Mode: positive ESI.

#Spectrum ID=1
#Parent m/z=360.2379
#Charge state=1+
71.0494;35 C4H7O+
81.0700;21 C6H9+
93.0700;21 C7H9+
95.0856;23 C7H11+
99.0441;50 C5H7O2+
107.0856;25 C8H11+
109.0649;22 C7H9O+
109.1012;21 C8H13+
123.0805;28
125.0961;29
127.1118;24 C8H15O+
135.0805;19
141.0910;19 C8H13O2+
155.1066;23 C9H15O2+
163.0754;27 C10H11O2+
179.0704;55 C10H11O3+
209.1536;22 C13H21O2+
289.1794;19 C18H25O3+
307.1896;28 C18H27O4+
325.2007;21 C18H29O5+
329.1017;100
333.1329;35
//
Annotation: C18H34NO6+; most likely C18H30O6 as [M+NH4]+. No structure assigned. Estimated probability 0.93. tR 2.7 min.

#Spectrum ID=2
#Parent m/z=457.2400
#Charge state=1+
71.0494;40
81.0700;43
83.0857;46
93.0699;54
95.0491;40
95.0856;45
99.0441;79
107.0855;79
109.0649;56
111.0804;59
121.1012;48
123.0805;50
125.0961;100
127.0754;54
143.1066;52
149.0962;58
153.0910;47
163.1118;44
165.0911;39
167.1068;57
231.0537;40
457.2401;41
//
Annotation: Small ions: 121.1012 C9H13+, 107.0855 C8H11+, 95.0856 C7H11+, 93.0699 C7H9+, 83.0857 C6H11+, 81.0700 C6H9+. Candidate ion formulas, none certain: C18H37N2O11+ 0.14. tR 2.8 min.

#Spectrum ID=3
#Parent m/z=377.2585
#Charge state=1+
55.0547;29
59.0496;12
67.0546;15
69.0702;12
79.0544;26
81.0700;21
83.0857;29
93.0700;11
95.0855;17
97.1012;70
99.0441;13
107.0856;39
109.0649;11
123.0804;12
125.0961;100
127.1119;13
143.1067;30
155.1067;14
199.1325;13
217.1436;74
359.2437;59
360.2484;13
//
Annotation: Small ions: 107.0856 C8H11+, 97.1012 C7H13+, 95.0855 C7H11+, 93.0700 C7H9+, 83.0857 C6H11+, 81.0700 C6H9+, 79.0544 C6H7+, 69.0702 C5H9+, 67.0546 C5H7+, 59.0496 C3H7O+, 55.0547 C4H7+. tR 2.8 min.

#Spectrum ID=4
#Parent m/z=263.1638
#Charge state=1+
71.0495;70 C4H7O+
81.0701;49 C6H9+
93.0700;46 C7H9+
95.0491;61 C6H7O+
95.0855;60 C7H11+
97.0285;76 C5H5O2+
99.0441;53 C5H7O2+
105.0698;38 C8H9+
107.0856;55 C8H11+
119.0856;42 C9H11+
123.0805;50
125.0962;52
127.1118;43 C8H15O+
133.1014;49 C10H13+
135.0805;53
139.0367;100
147.1170;63 C11H15+
159.0805;43 C11H11O+
165.1276;38 C11H17O+
173.0963;60 C12H13O+
245.1550;67 C16H21O2+
263.1641;96 C16H23O3+ precursor
//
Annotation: Composition C16H23O3+; not identified further. Estimated probability 1.00. tR 2.7 min.

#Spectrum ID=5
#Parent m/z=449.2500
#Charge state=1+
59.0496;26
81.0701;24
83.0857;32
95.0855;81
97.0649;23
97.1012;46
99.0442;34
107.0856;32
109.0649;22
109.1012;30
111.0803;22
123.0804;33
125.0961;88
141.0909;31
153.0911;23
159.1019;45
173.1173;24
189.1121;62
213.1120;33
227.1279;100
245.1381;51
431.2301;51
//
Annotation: Small ions: 109.1012 C8H13+, 107.0856 C8H11+, 97.1012 C7H13+, 95.0855 C7H11+, 83.0857 C6H11+, 81.0701 C6H9+, 59.0496 C3H7O+. Candidate ion formulas, none certain: C20H37N2O9+ 0.12. tR 2.7 min.

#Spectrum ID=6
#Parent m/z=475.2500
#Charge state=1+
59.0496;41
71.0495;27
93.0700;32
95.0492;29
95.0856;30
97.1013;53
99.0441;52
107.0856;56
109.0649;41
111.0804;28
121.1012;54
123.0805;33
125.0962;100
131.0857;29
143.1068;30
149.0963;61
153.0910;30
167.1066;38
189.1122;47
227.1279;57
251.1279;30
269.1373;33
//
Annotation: Small ions: 131.0857 C10H11+, 121.1012 C9H13+, 107.0856 C8H11+, 97.1013 C7H13+, 95.0856 C7H11+, 93.0700 C7H9+, 59.0496 C3H7O+. Candidate ion formulas, none certain: C30H35O5+ 0.13. tR 2.8 min.

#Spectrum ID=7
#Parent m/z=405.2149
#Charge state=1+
55.0547;12 C4H7+
69.0702;26 C5H9+
79.0545;11 C6H7+
83.0857;27 C6H11+
97.0649;14 C6H9O+
97.1012;36 C7H13+
107.0856;15 C8H11+
111.0804;14 C7H11O+
123.0804;11
125.0598;14 C7H9O2+
125.0961;53
143.0704;63 C7H11O3+
161.0811;15 C7H13O4+
175.0966;15 C8H15O4+
189.1122;41 C9H17O4+
199.0965;35 C10H15O4+
213.1122;28 C11H17O4+
217.1072;25 C10H17O5+
227.1280;100 C12H19O4+
228.1313;13
245.1383;29 C12H21O5+
387.2015;46 C19H31O8+
//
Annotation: Best ion formula, uncertain: C19H33O9+. tR 2.7 min.

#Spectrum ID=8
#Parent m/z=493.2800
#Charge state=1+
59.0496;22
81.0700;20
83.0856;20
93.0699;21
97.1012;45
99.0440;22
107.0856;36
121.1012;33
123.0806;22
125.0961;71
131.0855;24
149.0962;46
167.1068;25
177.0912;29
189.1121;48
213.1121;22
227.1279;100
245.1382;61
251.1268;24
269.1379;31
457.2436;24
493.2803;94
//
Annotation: Small ions: 131.0855 C10H11+, 121.1012 C9H13+, 107.0856 C8H11+, 97.1012 C7H13+, 93.0699 C7H9+, 83.0856 C6H11+, 81.0700 C6H9+, 59.0496 C3H7O+. Candidate ion formulas, none certain: C27H41O8+ 0.43. tR 2.8 min.

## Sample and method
Source: Homo sapiens
Acquired on: Q Exactive
Study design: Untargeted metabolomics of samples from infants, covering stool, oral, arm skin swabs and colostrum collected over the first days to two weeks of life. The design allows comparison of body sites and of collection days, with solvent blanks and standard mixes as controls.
Material: oral cavity swab
Extract: ethanol-water (9:1)
Method: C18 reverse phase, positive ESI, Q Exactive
Time: day 1
